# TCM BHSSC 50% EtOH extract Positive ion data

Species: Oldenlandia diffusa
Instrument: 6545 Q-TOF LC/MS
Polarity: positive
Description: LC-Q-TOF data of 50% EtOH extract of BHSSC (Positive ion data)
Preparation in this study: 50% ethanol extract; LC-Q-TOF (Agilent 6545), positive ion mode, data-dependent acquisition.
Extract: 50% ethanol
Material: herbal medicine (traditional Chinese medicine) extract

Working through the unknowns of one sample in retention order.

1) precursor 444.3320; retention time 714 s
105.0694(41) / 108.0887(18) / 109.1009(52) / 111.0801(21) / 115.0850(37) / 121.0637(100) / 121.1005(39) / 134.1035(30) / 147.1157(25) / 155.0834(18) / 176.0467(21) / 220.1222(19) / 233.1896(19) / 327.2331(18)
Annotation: Fragments with one fitting formula: 147.1157 C11H15+, 111.0801 C7H11O+, 109.1009 C8H13+, 105.0694 C8H9+. Formula candidates: C24H46NO6+, score 0.09. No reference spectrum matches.

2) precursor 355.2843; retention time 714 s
105.0696(100) <C8H9+> / 107.0847(65) <C8H11+> / 109.0651(23) <C7H9O+> / 109.1002(57) <C8H13+> / 119.0839(69) / 121.1000(73) / 123.1164(30) <C9H15+> / 129.0707(41) / 145.1683(24) / 149.1311(34) <C11H17+> / 158.9731(21) / 167.0860(21) / 185.1293(37) / 305.0772(24)
Annotation: Tentative composition C21H39O4+. Estimated probability 0.81.

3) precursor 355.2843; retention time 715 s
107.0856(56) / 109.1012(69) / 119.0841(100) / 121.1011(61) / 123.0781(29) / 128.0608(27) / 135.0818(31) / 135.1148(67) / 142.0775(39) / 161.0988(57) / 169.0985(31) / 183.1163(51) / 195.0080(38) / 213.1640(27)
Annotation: Tentative composition C21H39O4+. A better scan would help confirm this.

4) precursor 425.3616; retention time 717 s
107.0848(25) <C8H11+> / 109.0641(100) <C7H9O+> / 109.1009(27) <C8H13+> / 113.0954(24) <C7H13O+> / 119.0840(33) <C9H11+> / 121.0996(39) / 127.0753(37) <C7H11O2+> / 131.0820(24) / 142.0775(29) <C11H10+•> / 143.0850(45) <C11H11+> / 145.1011(46) <C11H13+> / 155.0699(24) <C8H11O3+> / 159.1144(29) / 161.1296(27)
Annotation: Tentative composition C26H49O4+. Estimated probability 0.85.
Candidates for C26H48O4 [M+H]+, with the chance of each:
DINCH, CC(C)CCCCCCOC(=O)C1CCCCC1C(=O)OCCCCCCC(C)C (0.09)
CCCCC(C)(C)C(O)(CC)CC=C1CCC(O)C1CCCCCCC(=O)OCC (0.04)
CC(C)(CO)CCCCC1CCC(C=CC2CCC(CCCCC(C)(C)CO)O2)O1 (0.04)
CCCCCC(O)(CC=C1CCC(O)C1CCCCCCC(=O)OCC)CCCC (0.03)
CC(C)(CO)CCCC1CCCC(C=CC2CCCC(CCCC(C)(C)CO)O2)O1 (0.03)
other (0.77)

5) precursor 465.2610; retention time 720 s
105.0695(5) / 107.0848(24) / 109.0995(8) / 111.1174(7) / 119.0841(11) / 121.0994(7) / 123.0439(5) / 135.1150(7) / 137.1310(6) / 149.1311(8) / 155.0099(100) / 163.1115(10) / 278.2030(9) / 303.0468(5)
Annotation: Fragments with one fitting formula: 163.1115 C11H15O+, 149.1311 C11H17+, 107.0848 C8H11+. Formula: undetermined. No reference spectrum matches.

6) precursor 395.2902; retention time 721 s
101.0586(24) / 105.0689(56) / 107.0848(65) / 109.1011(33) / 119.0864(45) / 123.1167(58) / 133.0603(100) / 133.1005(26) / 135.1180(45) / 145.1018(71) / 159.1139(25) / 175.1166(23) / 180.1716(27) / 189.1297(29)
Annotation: Fragments with one fitting formula: 123.1167 C9H15+, 109.1011 C8H13+, 107.0848 C8H11+, 105.0689 C8H9+. Formula: undetermined. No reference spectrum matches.

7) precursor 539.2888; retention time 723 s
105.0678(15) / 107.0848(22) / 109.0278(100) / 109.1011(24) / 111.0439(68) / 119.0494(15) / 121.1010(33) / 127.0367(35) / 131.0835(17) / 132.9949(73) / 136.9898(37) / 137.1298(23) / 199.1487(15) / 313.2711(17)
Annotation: Fragments with one fitting formula: 111.0439 C6H7O2+, 109.1011 C8H13+, 109.0278 C6H5O2+, 107.0848 C8H11+. Formula: undetermined. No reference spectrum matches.

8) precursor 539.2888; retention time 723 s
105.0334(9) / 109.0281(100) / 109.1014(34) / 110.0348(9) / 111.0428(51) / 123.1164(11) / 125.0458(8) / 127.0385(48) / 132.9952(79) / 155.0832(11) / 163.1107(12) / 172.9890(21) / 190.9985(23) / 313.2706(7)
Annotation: Fragments with one fitting formula: 163.1107 C11H15O+, 127.0385 C6H7O3+, 123.1164 C9H15+, 109.0281 C6H5O2+. Formula candidates: C26H43N4O6S+, score 0.13. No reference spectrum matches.

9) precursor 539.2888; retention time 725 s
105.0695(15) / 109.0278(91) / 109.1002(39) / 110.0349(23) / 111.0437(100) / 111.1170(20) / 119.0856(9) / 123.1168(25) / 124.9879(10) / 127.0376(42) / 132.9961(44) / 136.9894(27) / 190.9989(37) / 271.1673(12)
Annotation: Fragments with one fitting formula: 123.1168 C9H15+, 111.0437 C6H7O2+, 109.1002 C8H13+, 109.0278 C6H5O2+, 105.0695 C8H9+. Formula: undetermined. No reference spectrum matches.

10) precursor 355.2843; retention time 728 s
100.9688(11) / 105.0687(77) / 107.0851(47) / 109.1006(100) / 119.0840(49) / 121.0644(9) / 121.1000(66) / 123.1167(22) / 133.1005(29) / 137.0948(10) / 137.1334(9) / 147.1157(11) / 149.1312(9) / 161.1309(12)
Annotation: Fragments with one fitting formula: 149.1312 C11H17+, 147.1157 C11H15+, 123.1167 C9H15+, 121.0644 C8H9O+, 109.1006 C8H13+, 107.0851 C8H11+. Formula: undetermined. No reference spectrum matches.

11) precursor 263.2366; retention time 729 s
105.0698(100) <C8H9+> / 107.0854(25) <C8H11+> / 109.1012(63) <C8H13+> / 117.0693(4) / 119.0847(32) <C9H11+> / 121.0994(17) / 123.1162(10) <C9H15+> / 132.0933(7) / 137.0949(16) <C9H13O+> / 158.0724(9) / 161.1323(6) <C12H17+> / 167.0726(4) / 178.0754(22) / 194.1063(7)
Annotation: Tentative composition C18H31O+. Estimated probability 0.86.

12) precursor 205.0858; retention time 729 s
103.0516(12) / 105.0659(5) / 121.0274(100) <C7H5O2+ (C5H8O lost)> / 129.0711(12) / 135.0821(10) / 149.0230(65) <C8H5O3+ (C4H8 lost)>
Annotation: Tentative composition C12H13O3+. Estimated probability 0.76.

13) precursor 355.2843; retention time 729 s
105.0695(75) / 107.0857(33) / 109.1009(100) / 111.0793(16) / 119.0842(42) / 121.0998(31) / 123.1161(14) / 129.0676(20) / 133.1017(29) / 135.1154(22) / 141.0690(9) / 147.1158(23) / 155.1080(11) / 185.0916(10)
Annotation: Fragments with one fitting formula: 147.1158 C11H15+, 141.0690 C11H9+, 123.1161 C9H15+, 109.1009 C8H13+, 105.0695 C8H9+. Formula: undetermined. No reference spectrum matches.

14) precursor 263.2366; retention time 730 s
105.0702(100) <C8H9+> / 107.0858(85) <C8H11+> / 119.0845(83) <C9H11+> / 120.0904(30) / 121.1056(8) / 131.0829(50) / 147.1143(13) / 159.9468(22) / 165.0679(14)
Annotation: Tentative composition C18H31O+. A better scan would help confirm this. Estimated probability 0.81.

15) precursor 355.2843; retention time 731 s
105.0695(22) <C8H9+> / 107.0853(59) <C8H11+> / 109.0664(24) / 109.1008(100) <C8H13+> / 119.0841(55) <C9H11+> / 121.0999(26) / 122.9707(18) / 133.1010(68) / 159.1172(20) / 165.0689(26) / 180.0926(24) / 201.1237(15) / 207.0800(21) / 299.0519(18)
Annotation: Tentative composition C21H39O4+. Estimated probability 0.66.

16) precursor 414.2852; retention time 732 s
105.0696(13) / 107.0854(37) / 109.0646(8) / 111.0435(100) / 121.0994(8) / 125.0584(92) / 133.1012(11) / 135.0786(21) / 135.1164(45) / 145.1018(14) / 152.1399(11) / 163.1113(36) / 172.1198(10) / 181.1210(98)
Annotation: Fragments with one fitting formula: 163.1113 C11H15O+, 135.1164 C10H15+, 111.0435 C6H7O2+, 109.0646 C7H9O+, 107.0854 C8H11+, 105.0696 C8H9+. Formula: undetermined. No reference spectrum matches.

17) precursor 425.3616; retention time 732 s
107.0853(53) <C8H11+> / 109.0641(100) <C7H9O+> / 119.0843(36) <C9H11+> / 121.0997(46) / 123.0788(30) / 127.0733(35) / 135.0800(27) <C9H11O+> / 135.1156(57) <C10H15+> / 143.0856(32) <C11H11+> / 145.1016(34) / 155.0713(27) / 161.0950(32) <C11H13O+> / 171.1154(28) <C13H15+> / 173.0959(32) <C12H13O+>
Annotation: Tentative composition C26H49O4+. Estimated probability 0.57.

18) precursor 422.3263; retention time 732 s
107.0852(17) <C8H11+> / 109.0616(10) / 114.0531(27) / 114.0907(64) <C6H12NO+> / 119.0499(9) / 119.0843(30) <C9H11+> / 121.0994(14) / 122.0227(13) <C6H4NO2+> / 122.0567(15) / 133.1013(18) / 142.0861(47) <C7H12NO2+> / 148.0734(9) / 160.0961(100) <C7H14NO3+> / 160.1174(10)
Annotation: Tentative composition C25H44NO4+. Estimated probability 0.54.

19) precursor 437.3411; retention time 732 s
105.0699(28) <C8H9+> / 107.0848(100) <C8H11+> / 108.0450(38) / 109.1003(57) <C8H13+> / 119.0852(52) <C9H11+> / 121.0994(22) / 123.1166(30) <C9H15+> / 131.0860(21) / 133.1008(33) / 147.1174(24) / 149.0960(21) <C10H13O+> / 159.1170(38) <C12H15+> / 173.1309(24) <C13H17+> / 253.1568(23) <C18H21O+>
Annotation: Tentative composition C30H45O2+. Estimated probability 0.89.

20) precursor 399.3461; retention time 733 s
101.0593(73) <C5H9O2+> / 105.0306(13) / 107.0848(49) <C8H11+> / 109.1002(10) <C8H13+> / 111.0439(100) <C6H7O2+> / 115.0544(15) <C9H7+> / 121.0994(19) / 131.0845(14) <C10H11+> / 135.1153(9) <C10H15+> / 163.0750(9) / 174.0670(11) / 198.1048(9) / 201.1629(11) <C15H21+> / 222.1346(15)
Annotation: Ion C24H47O4+, likely [M+H]+ of C24H46O4; structure open. Estimated probability 0.76.
Candidates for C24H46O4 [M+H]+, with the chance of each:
bis(7-methyloctyl) hexanedioate, CC(C)CCCCCCOC(=O)CCCCC(=O)OCCCCCCC(C)C (0.15)
6-octadecoxy-6-oxohexanoic acid, CCCCCCCCCCCCCCCCCCOC(=O)CCCCC(=O)O (0.04)
dinonyl hexanedioate, CCCCCCCCCOC(=O)CCCCC(=O)OCCCCCCCCC (0.04)
other (0.77)

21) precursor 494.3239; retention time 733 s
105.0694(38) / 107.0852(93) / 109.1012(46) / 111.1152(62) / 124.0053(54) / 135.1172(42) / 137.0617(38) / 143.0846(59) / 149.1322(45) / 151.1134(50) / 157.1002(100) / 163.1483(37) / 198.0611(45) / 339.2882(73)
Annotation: Fragments with one fitting formula: 157.1002 C12H13+, 149.1322 C11H17+, 143.0846 C11H11+, 109.1012 C8H13+, 107.0852 C8H11+, 105.0694 C8H9+. Formula: undetermined. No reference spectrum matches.

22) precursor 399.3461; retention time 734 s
101.0583(65) <C5H9O2+> / 105.0670(36) / 107.0848(42) <C8H11+> / 111.0443(100) <C6H7O2+> / 119.0839(15) / 120.0906(16) / 136.0807(15) / 169.0629(15) / 171.0778(16) / 171.1155(20) <C13H15+> / 175.0390(16) / 189.1246(14) / 213.1232(15) / 299.1875(16)
Annotation: Ion C24H47O4+, likely [M+H]+ of C24H46O4; structure open. Likely class: Fatty Acyls. Estimated probability 0.77.

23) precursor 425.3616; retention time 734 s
105.0696(49) <C8H9+> / 107.0860(56) / 109.0648(100) <C7H9O+> / 109.1012(25) <C8H13+> / 119.0850(68) <C9H11+> / 121.1000(35) / 123.1164(25) <C9H15+> / 127.0759(32) / 131.0844(29) <C10H11+> / 133.1005(27) / 143.0848(17) <C11H11+> / 145.1014(15) <C11H13+> / 157.1004(30) <C12H13+> / 159.1168(17) <C12H15+>
Annotation: Tentative composition C26H49O4+. Estimated probability 0.57.

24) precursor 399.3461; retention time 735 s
101.0594(88) <C5H9O2+> / 105.0695(37) <C8H9+> / 107.0859(27) <C8H11+> / 109.0651(18) <C7H9O+> / 109.1012(24) <C8H13+> / 111.0426(100) <C6H7O2+> / 116.0700(23) / 119.0840(36) <C9H11+> / 123.0783(16) / 127.1071(18) / 129.0545(28) <C6H9O3+> / 135.1166(16) <C10H15+> / 147.1159(17) <C11H15+> / 171.1187(21)
Annotation: Ion C24H47O4+, likely [M+H]+ of C24H46O4; structure open. Likely class: Fatty Acyls. Estimated probability 0.78.
Candidates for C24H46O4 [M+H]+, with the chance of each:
bis(7-methyloctyl) hexanedioate, CC(C)CCCCCCOC(=O)CCCCC(=O)OCCCCCCC(C)C (0.07)
6-octadecoxy-6-oxohexanoic acid, CCCCCCCCCCCCCCCCCCOC(=O)CCCCC(=O)O (0.04)
dinonyl hexanedioate, CCCCCCCCCOC(=O)CCCCC(=O)OCCCCCCCCC (0.04)
other (0.85)

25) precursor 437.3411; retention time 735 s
105.0695(73) <C8H9+> / 107.0845(100) <C8H11+> / 108.0431(56) / 109.1011(25) <C8H13+> / 119.0841(73) <C9H11+> / 124.0822(29) / 135.1151(31) / 147.1162(73) <C11H15+> / 149.0939(41) / 157.0991(45) / 159.1172(25) / 183.1166(23) <C14H15+> / 187.1467(23) <C14H19+> / 223.1472(34) <C17H19+>
Annotation: Tentative composition C30H45O2+. Estimated probability 0.57.

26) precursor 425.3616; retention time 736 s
105.0693(50) <C8H9+> / 107.0848(64) <C8H11+> / 109.0641(100) <C7H9O+> / 117.0679(36) / 121.0997(69) / 123.1168(46) <C9H15+> / 127.0734(68) / 133.1007(80) / 135.1167(74) <C10H15+> / 137.0950(47) <C9H13O+> / 145.1014(49) <C11H13+> / 147.1157(42) <C11H15+> / 161.1297(35) / 171.1154(36) <C13H15+>
Annotation: Tentative composition C26H49O4+. Estimated probability 0.81.

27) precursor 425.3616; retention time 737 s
105.0704(65) / 107.0851(100) <C8H11+> / 109.0644(67) <C7H9O+> / 109.1009(24) <C8H13+> / 119.0841(46) <C9H11+> / 123.1161(68) <C9H15+> / 127.0756(46) <C7H11O2+> / 131.0849(33) <C10H11+> / 133.1005(27) / 145.1003(41) <C11H13+> / 147.1159(40) <C11H15+> / 149.0938(29) / 159.1159(49) <C12H15+> / 187.1506(27)
Annotation: Tentative composition C26H49O4+. Estimated probability 0.57.

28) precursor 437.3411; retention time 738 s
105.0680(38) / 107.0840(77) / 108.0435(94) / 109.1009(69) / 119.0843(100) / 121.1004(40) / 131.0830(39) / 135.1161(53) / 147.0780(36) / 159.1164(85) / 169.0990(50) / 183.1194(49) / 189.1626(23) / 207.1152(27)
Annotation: Tentative composition C30H45O2+.

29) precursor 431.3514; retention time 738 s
105.0701(81) <C8H9+> / 107.0849(100) <C8H11+> / 109.1014(81) <C8H13+> / 119.0850(62) <C9H11+> / 121.0641(62) <C8H9O+> / 121.1003(75) / 123.0791(66) <C8H11O+> / 125.0585(79) <C7H9O2+> / 133.1010(69) / 145.1008(58) <C11H13+> / 149.0955(66) <C10H13O+> / 149.1317(57) <C11H17+> / 173.1322(62) <C13H17+> / 269.1883(66)
Annotation: Tentative composition C28H47O3+. Estimated probability 0.83.
